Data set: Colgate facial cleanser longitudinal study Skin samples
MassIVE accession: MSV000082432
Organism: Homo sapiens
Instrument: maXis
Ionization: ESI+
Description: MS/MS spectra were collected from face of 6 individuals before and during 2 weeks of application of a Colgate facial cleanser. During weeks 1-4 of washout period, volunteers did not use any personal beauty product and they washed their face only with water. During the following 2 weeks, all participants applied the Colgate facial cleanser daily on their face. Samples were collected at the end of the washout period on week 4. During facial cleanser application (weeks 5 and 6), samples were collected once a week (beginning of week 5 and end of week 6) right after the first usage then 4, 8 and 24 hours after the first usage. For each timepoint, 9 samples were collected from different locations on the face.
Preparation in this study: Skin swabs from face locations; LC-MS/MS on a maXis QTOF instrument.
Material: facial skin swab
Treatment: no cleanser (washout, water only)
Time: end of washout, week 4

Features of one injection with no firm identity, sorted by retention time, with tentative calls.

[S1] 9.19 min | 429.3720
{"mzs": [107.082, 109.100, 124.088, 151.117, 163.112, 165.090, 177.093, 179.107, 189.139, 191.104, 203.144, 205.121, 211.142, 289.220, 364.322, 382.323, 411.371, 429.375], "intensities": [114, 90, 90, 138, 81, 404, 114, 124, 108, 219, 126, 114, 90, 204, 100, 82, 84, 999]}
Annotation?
Ion formula probably C29H49O2+.

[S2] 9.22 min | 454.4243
{"mzs": [226.216, 227.219, 228.219, 244.228, 245.232, 254.243, 454.426], "intensities": [999, 138, 50, 310, 105, 73, 77], "ion": ["C14H28NO+", "", "", "C14H30NO2+", "", "", "precursor"]}
Identity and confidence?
Likely formula C28H55NO3 ([M+H]+, ion C28H56NO3+). A better scan would help confirm this.
Candidates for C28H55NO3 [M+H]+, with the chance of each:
  0.31 12-(hexadecanoylamino)dodecanoic acid, CCCCCCCCCCCCCCCC(=O)NCCCCCCCCCCCC(=O)O
  0.69 not listed

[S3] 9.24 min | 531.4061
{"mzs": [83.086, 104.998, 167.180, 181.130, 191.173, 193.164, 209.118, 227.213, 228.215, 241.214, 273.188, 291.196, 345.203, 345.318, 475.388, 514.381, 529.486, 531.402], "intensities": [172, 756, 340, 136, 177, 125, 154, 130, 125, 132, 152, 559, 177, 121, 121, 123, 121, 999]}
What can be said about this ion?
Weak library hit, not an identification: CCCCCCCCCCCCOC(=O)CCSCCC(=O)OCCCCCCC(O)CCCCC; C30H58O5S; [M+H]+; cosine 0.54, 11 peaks. Formula: undetermined. Mass differences fit NH3 to 514.381. Low-mass fragments fit 167.180 C12H23+, 83.086 C6H11+.

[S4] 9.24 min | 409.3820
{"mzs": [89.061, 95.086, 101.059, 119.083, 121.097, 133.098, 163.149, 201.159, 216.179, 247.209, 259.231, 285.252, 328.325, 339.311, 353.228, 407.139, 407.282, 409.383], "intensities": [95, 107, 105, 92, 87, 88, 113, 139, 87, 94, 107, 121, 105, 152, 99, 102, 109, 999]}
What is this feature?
Ion formula probably C30H49+. A better scan would help confirm this.

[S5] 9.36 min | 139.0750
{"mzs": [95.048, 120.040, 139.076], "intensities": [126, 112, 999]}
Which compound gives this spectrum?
Composition C8H11O2+; not identified further. A better scan would help confirm this.

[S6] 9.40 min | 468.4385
{"mzs": [97.062, 177.116, 184.133, 225.105, 226.215, 227.219, 244.227, 245.230, 254.243, 255.246, 313.274, 411.251, 452.266, 466.372, 468.437], "intensities": [49, 53, 62, 43, 999, 142, 980, 200, 85, 97, 41, 47, 51, 69, 279], "ion": ["", "", "C10H18NO2+", "", "C14H28NO+", "", "C14H30NO2+", "", "", "", "C19H37O3+ loss of C10H21N", "", "", "", "precursor"]}
Which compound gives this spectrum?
Ion formula probably C29H58NO3+. A better scan would help confirm this.

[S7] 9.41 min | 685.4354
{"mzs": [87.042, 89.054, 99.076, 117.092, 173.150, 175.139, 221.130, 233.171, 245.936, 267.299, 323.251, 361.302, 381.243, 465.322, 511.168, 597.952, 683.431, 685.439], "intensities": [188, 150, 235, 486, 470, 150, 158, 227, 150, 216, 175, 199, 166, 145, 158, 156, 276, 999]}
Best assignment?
Composition C42H63NaO4P+; not identified further. This ion alone may not settle the call.

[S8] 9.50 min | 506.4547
{"mzs": [97.101, 99.077, 99.116, 127.148, 171.134, 180.178, 213.104, 214.128, 219.215, 226.215, 227.135, 227.218, 244.231, 245.218, 282.310, 427.350, 430.277, 506.461], "intensities": [56, 65, 57, 47, 54, 58, 52, 74, 46, 999, 49, 83, 212, 53, 53, 47, 50, 108], "ion": ["C7H13+", "", "C7H15+", "C9H19+", "", "", "", "", "", "C14H28NO+", "", "", "", "", "", "", "", "precursor"]}
Identity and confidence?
Ion formula probably C32H60NO3+.

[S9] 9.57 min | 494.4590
{"mzs": [211.146, 226.073, 226.217, 227.216, 240.241, 244.227, 245.229, 254.249, 269.181, 272.261, 290.802, 300.284, 336.155, 407.378, 437.165, 471.788, 478.478, 489.801], "intensities": [59, 44, 999, 283, 58, 231, 107, 128, 54, 75, 55, 62, 46, 46, 71, 52, 45, 67], "ion": ["C16H19+", "", "C14H28NO+", "", "", "C14H30NO2+", "", "C16H32NO+", "", "", "", "", "", "", "", "", "", ""]}
Annotation?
Ion formula probably C31H60NO3+. A better scan would help confirm this.

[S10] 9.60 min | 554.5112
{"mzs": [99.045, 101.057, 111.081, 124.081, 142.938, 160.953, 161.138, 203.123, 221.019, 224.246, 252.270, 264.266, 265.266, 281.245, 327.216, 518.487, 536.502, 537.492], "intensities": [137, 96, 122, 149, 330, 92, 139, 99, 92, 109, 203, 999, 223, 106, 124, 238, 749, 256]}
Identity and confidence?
Composition C34H68NO4+; not identified further. Some main peaks are unassigned, so the spectrum may be mixed.

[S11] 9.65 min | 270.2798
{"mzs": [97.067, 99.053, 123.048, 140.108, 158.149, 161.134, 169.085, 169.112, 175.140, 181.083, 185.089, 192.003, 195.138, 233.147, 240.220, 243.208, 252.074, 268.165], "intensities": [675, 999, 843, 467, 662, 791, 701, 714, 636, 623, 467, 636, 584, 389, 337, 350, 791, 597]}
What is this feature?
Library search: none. Formula: undetermined.

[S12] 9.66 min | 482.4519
{"mzs": [139.116, 164.064, 189.122, 195.099, 206.128, 219.193, 226.215, 227.217, 228.221, 244.228, 246.237, 254.254, 272.257, 282.283, 283.268, 379.219, 465.324, 480.482], "intensities": [69, 82, 112, 71, 102, 72, 999, 83, 104, 522, 94, 111, 71, 146, 87, 79, 68, 124], "ion": ["", "", "", "", "", "", "C14H28NO+", "", "", "C14H30NO2+", "", "", "C16H34NO2+", "", "", "", "", ""]}
What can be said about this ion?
Likely formula C30H59NO3 ([M+H]+, ion C30H60NO3+). Likely class: Fatty Acyls. A better scan would help confirm this.

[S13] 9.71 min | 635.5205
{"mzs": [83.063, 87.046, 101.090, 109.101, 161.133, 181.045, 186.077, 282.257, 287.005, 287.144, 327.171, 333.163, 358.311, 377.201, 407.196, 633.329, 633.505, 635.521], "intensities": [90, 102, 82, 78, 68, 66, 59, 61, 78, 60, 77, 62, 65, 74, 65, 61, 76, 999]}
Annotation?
Ion formula probably C37H72NaO6+. This ion alone may not settle the call.

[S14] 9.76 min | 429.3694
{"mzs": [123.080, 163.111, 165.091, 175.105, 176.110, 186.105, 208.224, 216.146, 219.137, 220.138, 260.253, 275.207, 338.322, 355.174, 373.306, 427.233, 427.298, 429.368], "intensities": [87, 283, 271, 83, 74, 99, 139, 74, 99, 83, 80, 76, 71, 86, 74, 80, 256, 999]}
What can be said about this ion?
Composition C29H49O2+; not identified further. A better scan would help confirm this.

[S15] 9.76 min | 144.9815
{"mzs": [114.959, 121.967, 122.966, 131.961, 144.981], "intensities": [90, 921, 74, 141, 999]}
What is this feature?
Reads as inorganic or metal-containing ion.

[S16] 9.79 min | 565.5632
{"mzs": [101.059, 141.090, 169.088, 177.161, 179.066, 213.107, 228.200, 282.279, 283.273, 284.278, 299.305, 309.128, 309.331, 310.310, 311.317, 327.338, 503.962, 565.565], "intensities": [171, 173, 97, 97, 113, 84, 131, 999, 334, 129, 395, 100, 147, 876, 263, 193, 94, 971], "ion": ["C5H9O2+", "C8H13O2+", "", "C8H21N2O2+", "", "", "", "C18H36NO+", "C17H35N2O+", "", "C18H39N2O+", "", "", "C20H40NO+", "", "C20H43N2O+", "", "precursor"]}
What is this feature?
[M+H]+ of C36H72N2O2; a weak lead is N-[2-(hexadecanoylamino)ethyl]octadecanamide, CCCCCCCCCCCCCCCCCC(=O)NCCNC(=O)CCCCCCCCCCCCCCC or something close to it. Likely class: Fatty Acyls. A better scan would help confirm this.
Candidates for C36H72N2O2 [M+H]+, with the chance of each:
  0.70 N-[2-(hexadecanoylamino)ethyl]octadecanamide, CCCCCCCCCCCCCCCCCC(=O)NCCNC(=O)CCCCCCCCCCCCCCC
  0.30 not listed

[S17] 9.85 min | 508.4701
{"mzs": [97.062, 181.079, 187.100, 226.217, 227.220, 244.224, 245.232, 253.270, 254.248, 255.255, 256.248, 258.114, 272.257, 281.272, 282.279, 303.172, 308.298, 508.473], "intensities": [65, 64, 54, 999, 93, 487, 205, 49, 980, 271, 60, 45, 365, 43, 52, 43, 58, 228], "ion": ["", "", "", "C14H28NO+", "", "", "", "", "C16H32NO+", "", "", "", "C16H34NO2+", "", "C18H36NO+", "", "", "precursor"]}
Annotation?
Likely the lipid Cer 32:2;O2 (C32H61NO3, [M+H]+).

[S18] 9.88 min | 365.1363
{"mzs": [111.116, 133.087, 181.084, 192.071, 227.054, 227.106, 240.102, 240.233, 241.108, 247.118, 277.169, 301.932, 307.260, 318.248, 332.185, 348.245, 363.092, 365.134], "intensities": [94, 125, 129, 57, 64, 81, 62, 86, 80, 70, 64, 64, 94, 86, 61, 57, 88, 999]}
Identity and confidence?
Ion formula probably C20H22NaO5+. This ion alone may not settle the call.

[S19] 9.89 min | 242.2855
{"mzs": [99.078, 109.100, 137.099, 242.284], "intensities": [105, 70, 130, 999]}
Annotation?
Ion formula probably C16H36N+. A better scan would help confirm this.

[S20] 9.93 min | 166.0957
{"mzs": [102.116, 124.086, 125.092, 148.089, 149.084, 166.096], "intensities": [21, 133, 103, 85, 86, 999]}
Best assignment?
Ion formula probably C8H12N3O+. A better scan would help confirm this.

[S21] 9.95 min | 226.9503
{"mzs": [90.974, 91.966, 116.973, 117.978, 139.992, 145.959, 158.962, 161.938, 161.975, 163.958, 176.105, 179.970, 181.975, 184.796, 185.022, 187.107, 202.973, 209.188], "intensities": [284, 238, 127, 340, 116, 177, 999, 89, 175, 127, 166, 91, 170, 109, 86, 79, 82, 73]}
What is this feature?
Reads as inorganic or metal-containing ion. A better scan would help confirm this.

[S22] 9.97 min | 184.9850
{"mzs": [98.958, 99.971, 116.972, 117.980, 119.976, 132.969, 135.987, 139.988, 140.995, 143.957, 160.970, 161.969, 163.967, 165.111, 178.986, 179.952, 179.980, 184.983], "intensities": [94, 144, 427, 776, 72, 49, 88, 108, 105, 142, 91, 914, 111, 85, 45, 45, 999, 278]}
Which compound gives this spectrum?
Reads as inorganic or metal-containing ion.

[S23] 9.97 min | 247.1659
{"mzs": [124.086, 223.002, 247.169], "intensities": [999, 59, 457], "ion": ["C6H10N3+ loss of C6H9N3", "", "precursor"]}
Best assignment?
Composition C12H19N6+; not identified further. A better scan would help confirm this.

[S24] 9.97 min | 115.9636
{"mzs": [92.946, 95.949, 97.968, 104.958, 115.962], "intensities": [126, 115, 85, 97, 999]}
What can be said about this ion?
Reads as inorganic or metal-containing ion. A better scan would help confirm this.

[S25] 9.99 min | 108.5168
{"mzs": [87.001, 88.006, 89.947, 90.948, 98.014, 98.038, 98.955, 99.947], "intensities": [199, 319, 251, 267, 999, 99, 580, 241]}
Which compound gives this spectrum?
Reads as inorganic or metal-containing ion. A better scan would help confirm this.

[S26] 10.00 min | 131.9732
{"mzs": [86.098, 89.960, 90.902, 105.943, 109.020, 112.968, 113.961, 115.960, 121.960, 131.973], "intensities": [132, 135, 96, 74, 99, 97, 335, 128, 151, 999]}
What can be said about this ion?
Reads as inorganic or metal-containing ion. A better scan would help confirm this.

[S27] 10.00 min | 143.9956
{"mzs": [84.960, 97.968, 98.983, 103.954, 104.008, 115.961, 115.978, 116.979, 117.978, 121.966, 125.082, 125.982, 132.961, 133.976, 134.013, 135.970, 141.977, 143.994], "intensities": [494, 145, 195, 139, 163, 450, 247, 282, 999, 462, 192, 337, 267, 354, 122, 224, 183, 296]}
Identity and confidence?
Reads as inorganic or metal-containing ion. A better scan would help confirm this.
